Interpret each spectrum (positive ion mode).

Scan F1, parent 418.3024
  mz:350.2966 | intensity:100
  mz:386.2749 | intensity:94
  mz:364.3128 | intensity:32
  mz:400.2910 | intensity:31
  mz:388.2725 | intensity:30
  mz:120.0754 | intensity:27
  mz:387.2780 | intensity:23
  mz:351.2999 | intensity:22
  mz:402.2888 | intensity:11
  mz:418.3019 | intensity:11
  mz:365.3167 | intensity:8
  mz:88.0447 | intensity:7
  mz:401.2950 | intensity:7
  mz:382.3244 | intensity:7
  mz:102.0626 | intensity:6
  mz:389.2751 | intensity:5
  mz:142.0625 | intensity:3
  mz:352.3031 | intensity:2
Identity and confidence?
Losses from the precursor: H2O to 400.2910, CH4O to 386.2749. No formula scored well. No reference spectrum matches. It comes off at 4.5 min.

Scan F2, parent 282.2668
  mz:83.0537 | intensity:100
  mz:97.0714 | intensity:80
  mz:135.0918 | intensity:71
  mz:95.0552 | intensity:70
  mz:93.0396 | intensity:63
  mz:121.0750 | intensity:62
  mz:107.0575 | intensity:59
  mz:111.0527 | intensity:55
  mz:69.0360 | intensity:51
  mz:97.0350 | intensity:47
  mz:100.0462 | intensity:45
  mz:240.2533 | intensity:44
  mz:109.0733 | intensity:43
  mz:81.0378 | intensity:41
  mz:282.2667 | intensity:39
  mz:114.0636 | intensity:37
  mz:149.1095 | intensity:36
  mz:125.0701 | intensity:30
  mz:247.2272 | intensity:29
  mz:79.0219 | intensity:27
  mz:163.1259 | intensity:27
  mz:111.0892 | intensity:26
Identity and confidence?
No formula scored well. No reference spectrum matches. It comes off at 4.5 min.

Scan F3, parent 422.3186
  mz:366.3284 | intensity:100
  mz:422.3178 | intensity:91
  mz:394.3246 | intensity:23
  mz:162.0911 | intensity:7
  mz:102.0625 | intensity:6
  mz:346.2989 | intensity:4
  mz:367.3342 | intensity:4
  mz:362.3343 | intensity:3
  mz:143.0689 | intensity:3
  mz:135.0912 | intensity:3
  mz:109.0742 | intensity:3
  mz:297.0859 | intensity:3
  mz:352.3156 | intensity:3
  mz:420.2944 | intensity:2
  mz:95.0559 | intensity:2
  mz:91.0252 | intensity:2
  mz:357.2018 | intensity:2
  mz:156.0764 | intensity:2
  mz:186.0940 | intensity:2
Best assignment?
Tentative formulas, best first: C25H45NO2P+ (score 0.15, explains 45%). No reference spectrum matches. It comes off at 5.7 min.

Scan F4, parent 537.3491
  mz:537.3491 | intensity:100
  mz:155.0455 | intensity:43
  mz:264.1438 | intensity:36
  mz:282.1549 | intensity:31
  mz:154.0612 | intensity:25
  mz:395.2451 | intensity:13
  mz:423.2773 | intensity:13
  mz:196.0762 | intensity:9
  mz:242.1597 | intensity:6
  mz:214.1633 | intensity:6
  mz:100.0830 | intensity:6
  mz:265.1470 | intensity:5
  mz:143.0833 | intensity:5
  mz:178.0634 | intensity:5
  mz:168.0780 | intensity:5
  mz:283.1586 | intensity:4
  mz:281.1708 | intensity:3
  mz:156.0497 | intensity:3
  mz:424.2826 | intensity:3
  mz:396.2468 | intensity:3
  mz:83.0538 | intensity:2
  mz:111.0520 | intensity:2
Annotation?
Low-mass fragments fit 155.0455 C6H7N2O3+, 154.0612 C6H8N3O2+. No formula scored well. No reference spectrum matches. It comes off at 3.3 min.

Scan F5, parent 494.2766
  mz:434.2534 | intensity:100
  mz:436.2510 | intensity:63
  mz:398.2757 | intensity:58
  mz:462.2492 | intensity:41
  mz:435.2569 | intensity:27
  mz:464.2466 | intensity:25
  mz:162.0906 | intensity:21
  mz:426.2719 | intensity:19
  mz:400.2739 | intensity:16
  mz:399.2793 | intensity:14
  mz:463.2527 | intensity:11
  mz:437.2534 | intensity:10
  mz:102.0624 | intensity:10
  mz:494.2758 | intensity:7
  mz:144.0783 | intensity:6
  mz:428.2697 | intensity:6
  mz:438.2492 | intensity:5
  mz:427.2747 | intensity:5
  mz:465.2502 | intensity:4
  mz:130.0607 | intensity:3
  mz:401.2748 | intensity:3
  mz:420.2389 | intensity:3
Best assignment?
Losses from the precursor: CH4O to 462.2492, C2H4O2 to 434.2534. No formula scored well. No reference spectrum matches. It comes off at 5.3 min.

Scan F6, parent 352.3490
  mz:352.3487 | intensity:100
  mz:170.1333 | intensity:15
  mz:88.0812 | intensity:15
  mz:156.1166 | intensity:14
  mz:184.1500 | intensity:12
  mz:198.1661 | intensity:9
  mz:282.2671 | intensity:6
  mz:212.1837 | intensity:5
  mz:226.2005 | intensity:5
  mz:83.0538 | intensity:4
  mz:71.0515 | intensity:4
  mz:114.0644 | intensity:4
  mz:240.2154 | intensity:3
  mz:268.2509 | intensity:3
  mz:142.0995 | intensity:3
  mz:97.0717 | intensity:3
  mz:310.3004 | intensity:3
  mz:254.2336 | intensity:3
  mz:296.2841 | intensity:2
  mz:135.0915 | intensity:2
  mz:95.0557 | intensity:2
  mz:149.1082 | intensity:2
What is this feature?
Losses from the precursor: C3H6 to 310.3004. Low-mass fragments fit 135.0915 C8H11N2+. No formula scored well. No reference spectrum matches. It comes off at 5.8 min.

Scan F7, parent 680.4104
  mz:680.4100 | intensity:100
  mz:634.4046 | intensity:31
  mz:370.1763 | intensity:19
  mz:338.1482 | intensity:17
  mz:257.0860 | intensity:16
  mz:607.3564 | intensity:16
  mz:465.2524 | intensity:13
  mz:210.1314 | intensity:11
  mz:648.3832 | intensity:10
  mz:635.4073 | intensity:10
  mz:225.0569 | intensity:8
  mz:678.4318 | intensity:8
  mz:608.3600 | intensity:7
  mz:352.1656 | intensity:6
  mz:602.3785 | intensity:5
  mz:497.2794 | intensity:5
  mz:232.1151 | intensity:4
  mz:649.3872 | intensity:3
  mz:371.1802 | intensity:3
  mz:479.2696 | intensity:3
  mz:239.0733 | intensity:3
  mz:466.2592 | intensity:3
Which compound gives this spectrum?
Losses from the precursor: CH4O to 648.3832, CH2O2 to 634.4046. No formula scored well. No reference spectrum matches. It comes off at 2.7 min.

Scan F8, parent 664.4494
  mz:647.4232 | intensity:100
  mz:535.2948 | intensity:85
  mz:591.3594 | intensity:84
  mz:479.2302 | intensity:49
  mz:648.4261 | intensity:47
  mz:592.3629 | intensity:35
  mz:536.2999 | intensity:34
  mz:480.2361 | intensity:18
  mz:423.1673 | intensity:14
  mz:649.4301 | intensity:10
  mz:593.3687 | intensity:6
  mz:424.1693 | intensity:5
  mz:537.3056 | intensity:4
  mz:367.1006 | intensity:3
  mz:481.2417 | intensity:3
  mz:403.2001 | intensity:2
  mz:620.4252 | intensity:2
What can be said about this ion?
Losses from the precursor: NH3 to 647.4232. Tentative formulas, best first: C43H58N3O3+ (score 0.17, explains 45%). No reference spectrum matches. It comes off at 7.8 min.

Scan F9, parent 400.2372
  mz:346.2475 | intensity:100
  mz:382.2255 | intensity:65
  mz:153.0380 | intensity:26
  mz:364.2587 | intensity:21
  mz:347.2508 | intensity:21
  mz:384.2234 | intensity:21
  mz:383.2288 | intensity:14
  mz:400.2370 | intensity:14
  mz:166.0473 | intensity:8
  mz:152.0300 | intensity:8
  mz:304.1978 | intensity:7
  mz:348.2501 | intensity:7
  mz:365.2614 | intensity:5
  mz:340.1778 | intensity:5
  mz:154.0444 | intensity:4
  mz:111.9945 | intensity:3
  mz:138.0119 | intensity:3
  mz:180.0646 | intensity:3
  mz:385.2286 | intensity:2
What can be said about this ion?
Losses from the precursor: H2O to 382.2255, HCl to 364.2587. No formula scored well. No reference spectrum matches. It comes off at 5.0 min.

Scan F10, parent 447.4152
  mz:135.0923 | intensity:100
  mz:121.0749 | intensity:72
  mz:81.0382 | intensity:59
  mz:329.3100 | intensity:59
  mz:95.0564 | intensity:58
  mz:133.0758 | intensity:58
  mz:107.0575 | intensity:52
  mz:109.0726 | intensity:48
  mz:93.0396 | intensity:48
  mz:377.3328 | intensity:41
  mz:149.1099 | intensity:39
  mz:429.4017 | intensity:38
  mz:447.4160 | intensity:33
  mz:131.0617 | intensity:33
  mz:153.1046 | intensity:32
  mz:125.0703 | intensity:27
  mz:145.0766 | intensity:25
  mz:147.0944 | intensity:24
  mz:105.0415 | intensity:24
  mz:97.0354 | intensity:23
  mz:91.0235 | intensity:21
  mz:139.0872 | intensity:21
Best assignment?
Low-mass fragments fit 145.0766 C9H9N2+, 139.0872 C7H11N2O+, 133.0758 C8H9N2+. No formula scored well. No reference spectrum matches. It comes off at 7.5 min.

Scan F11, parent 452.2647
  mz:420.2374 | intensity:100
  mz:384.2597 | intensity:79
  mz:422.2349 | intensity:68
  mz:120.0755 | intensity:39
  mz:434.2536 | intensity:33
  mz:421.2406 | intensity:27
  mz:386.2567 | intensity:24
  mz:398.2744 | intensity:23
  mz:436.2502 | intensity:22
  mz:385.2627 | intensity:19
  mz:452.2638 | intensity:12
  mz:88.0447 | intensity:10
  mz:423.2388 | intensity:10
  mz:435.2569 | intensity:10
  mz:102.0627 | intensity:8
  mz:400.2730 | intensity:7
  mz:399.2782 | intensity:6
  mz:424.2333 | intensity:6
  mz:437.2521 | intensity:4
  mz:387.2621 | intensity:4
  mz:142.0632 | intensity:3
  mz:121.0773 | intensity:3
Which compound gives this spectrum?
Losses from the precursor: H2O to 434.2536, CH4O to 420.2374. No formula scored well. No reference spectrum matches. It comes off at 4.7 min.

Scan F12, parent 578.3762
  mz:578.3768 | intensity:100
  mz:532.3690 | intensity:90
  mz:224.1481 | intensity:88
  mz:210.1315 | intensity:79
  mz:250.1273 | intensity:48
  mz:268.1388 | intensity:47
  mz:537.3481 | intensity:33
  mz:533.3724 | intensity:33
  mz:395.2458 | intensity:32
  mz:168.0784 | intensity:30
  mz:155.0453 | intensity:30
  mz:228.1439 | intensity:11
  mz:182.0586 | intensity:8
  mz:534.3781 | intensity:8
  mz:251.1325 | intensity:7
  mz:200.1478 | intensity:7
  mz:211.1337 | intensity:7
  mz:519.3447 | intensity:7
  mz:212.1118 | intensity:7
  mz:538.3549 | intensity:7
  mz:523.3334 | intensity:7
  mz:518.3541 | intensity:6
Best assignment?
Losses from the precursor: CH2O2 to 532.3690. Low-mass fragments fit 155.0453 C6H7N2O3+. No formula scored well. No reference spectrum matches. It comes off at 2.9 min.

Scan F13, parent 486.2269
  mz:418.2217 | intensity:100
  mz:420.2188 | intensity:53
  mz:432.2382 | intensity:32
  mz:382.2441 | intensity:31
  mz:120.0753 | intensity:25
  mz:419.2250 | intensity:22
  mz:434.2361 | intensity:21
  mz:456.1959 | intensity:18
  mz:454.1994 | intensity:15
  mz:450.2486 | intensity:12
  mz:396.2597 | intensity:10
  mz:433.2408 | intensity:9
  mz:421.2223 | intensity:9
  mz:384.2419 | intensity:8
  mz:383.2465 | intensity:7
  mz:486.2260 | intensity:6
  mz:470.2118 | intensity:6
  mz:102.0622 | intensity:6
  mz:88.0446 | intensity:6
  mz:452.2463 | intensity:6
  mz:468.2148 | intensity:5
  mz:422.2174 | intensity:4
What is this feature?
Losses from the precursor: CH4O to 454.1994, HCl to 450.2486. No formula scored well. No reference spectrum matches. It comes off at 4.3 min.

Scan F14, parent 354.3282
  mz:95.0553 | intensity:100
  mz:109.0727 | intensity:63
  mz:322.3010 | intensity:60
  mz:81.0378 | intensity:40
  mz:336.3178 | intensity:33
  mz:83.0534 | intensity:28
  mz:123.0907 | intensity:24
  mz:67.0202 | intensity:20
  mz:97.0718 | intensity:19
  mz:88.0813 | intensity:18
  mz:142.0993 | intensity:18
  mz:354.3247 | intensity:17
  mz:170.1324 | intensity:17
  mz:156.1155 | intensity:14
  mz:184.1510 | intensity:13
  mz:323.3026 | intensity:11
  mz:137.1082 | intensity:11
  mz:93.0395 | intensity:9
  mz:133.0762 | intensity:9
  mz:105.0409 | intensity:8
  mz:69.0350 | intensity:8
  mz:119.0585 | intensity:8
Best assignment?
Losses from the precursor: H2O to 336.3178, CH4O to 322.3010. Low-mass fragments fit 133.0762 C8H9N2+. No formula scored well. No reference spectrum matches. It comes off at 5.4 min.

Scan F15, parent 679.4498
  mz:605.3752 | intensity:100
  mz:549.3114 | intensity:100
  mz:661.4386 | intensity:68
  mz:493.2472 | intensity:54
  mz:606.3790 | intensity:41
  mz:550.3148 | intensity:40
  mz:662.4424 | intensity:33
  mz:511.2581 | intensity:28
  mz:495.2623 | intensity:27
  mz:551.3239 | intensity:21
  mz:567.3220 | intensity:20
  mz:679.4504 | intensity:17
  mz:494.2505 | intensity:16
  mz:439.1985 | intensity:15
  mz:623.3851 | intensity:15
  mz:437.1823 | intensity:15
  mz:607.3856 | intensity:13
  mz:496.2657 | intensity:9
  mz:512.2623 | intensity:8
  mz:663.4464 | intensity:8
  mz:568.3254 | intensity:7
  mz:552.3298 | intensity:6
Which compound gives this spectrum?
Losses from the precursor: H2O to 661.4386, C4H8 to 623.3851. Tentative formulas, best first: C44H59N2O4+ (score 0.14, explains 58%). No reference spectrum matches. It comes off at 7.0 min.

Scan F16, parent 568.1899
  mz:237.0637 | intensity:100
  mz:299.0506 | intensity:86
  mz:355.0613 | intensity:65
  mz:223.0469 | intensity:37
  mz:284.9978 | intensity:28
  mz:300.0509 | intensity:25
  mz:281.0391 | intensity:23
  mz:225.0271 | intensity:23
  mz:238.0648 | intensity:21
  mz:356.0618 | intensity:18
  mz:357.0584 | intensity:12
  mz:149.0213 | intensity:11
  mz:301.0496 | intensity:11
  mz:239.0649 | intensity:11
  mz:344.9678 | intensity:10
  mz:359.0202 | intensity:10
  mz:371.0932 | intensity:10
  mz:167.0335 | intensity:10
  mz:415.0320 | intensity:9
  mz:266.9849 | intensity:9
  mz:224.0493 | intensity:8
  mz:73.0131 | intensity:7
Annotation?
No formula scored well. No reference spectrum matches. It comes off at 6.0 min.

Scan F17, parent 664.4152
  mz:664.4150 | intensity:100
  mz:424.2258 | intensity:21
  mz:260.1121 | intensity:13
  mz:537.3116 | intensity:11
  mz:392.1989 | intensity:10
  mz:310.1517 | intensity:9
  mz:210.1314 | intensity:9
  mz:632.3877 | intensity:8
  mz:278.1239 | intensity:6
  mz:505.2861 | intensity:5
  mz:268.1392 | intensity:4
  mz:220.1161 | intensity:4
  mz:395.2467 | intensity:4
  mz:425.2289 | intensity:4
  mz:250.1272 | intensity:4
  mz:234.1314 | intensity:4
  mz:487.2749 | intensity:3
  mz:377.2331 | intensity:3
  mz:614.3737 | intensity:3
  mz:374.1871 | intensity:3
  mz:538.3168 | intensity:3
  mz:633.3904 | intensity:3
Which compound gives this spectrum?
Losses from the precursor: CH4O to 632.3877. No formula scored well. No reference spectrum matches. It comes off at 2.9 min.

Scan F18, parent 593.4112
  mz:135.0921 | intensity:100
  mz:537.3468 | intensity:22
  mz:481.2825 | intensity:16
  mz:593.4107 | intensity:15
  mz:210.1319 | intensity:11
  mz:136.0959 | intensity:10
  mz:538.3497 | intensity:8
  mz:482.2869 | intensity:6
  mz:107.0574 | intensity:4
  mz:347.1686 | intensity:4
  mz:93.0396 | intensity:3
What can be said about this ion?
Losses from the precursor: C4H8 to 537.3468. Low-mass fragments fit 135.0921 C8H11N2+. No formula scored well. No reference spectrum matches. It comes off at 7.6 min.

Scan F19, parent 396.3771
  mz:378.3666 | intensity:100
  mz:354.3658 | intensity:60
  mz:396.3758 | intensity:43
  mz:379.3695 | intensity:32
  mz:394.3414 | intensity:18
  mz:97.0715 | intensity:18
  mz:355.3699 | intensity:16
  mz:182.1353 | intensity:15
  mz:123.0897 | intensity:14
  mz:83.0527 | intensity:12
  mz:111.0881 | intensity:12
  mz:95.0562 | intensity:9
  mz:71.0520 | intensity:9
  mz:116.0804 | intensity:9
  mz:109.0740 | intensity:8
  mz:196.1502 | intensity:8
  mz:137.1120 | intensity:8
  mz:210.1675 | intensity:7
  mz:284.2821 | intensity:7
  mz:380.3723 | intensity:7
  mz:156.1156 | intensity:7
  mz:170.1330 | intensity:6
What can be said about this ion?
Losses from the precursor: H2O to 378.3666, C2H2O to 354.3658. No formula scored well. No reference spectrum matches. It comes off at 6.3 min.

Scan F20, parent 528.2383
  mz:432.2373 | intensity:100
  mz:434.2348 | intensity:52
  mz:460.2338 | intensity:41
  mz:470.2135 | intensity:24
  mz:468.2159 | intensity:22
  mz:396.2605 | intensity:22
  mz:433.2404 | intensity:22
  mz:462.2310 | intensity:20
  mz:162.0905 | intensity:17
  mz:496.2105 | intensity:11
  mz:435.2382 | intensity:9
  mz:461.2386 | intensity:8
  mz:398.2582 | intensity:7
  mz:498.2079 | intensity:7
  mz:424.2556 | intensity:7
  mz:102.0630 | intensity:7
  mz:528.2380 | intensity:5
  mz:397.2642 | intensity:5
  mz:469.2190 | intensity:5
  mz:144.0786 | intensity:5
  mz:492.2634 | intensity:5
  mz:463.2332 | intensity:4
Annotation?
Losses from the precursor: CH4O to 496.2105, C2H4O2 to 468.2159. No formula scored well. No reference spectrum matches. It comes off at 4.9 min.

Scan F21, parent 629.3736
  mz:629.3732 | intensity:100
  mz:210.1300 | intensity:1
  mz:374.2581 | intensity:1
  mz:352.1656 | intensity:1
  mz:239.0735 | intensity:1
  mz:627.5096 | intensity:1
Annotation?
Ion formula probably C38H55NaO4P+. This ion alone may not settle the call. It comes off at 7.4 min.

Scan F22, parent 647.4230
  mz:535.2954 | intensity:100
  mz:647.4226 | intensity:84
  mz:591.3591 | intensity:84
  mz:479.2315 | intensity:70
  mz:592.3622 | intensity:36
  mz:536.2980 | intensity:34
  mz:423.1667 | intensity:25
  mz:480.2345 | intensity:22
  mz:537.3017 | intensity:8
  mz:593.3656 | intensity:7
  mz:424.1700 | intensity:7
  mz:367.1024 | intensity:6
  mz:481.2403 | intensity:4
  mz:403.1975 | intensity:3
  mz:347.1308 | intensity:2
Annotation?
Losses from the precursor: C4H8 to 591.3591. Tentative formulas, best first: C43H55N2O3+ (score 0.09, explains 48%). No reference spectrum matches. It comes off at 7.8 min.

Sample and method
Organism or sample type: Moorena bouillonii
Acquired on: impact HD
This injection: shrimp association: shrimp; latitude and longitude as deposited: 16.85 N, 112.35 E; extract: dichloromethane-methanol (2:1); material: cyanobacterial biomass; setting: Paracel Islands
Dataset: Moorena bouillonii extracts
